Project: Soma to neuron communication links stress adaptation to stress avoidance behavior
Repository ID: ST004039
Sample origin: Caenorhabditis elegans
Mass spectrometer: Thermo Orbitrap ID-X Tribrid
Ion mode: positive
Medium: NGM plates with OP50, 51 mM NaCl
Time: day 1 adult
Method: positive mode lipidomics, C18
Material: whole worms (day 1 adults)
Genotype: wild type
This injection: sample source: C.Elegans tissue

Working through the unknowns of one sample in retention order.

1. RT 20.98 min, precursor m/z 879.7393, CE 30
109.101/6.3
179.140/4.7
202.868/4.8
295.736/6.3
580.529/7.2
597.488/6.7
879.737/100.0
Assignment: Best ion formula, uncertain: C55H100NaO6+. This scan alone may not settle the call. The spectrum may be mixed.

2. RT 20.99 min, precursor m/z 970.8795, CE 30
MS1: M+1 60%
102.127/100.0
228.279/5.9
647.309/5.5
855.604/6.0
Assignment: Best ion formula, uncertain: C62H116NO6+. Class: Glycerolipids.

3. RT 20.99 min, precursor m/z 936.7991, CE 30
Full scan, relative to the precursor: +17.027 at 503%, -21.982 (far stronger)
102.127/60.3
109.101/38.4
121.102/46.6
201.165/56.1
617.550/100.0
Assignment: Best ion formula, uncertain: C60H106NO6+. This scan alone may not settle the call.
Peak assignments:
- m/z 617.550 C40H73O4+
- m/z 121.102 C9H13+
- m/z 109.101 C8H13+
